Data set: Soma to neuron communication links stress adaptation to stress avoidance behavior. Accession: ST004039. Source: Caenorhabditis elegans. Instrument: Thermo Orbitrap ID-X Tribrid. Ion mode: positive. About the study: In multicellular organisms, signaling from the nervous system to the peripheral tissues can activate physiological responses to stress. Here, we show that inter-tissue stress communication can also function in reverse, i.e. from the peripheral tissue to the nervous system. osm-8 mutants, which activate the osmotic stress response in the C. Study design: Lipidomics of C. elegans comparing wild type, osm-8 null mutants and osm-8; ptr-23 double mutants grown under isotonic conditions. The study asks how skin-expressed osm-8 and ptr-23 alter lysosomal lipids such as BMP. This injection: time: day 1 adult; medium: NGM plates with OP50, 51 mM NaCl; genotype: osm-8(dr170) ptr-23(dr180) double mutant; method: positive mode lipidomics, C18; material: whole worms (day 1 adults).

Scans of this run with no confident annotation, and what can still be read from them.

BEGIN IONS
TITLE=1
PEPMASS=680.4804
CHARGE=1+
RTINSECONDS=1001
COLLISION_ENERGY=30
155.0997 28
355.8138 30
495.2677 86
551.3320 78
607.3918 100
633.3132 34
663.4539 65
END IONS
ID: Tentative composition C42H67NO4P+. A better scan would help confirm this.

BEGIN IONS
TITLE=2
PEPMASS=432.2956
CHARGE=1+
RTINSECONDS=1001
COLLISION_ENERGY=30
55.9615 15
59.0599 21
88.1120 100 C5H14N+
119.0856 22 C9H11+
159.0653 23 C7H11O4+
END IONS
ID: Tentative composition C22H42NO7+. A better scan would help confirm this. Estimated probability 0.71. The spectrum may be mixed.

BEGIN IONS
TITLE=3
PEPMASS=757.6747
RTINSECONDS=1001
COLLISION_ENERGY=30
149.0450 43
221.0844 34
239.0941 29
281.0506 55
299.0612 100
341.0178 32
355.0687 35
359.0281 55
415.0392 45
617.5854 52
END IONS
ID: No annotation. The spectrum may be mixed.
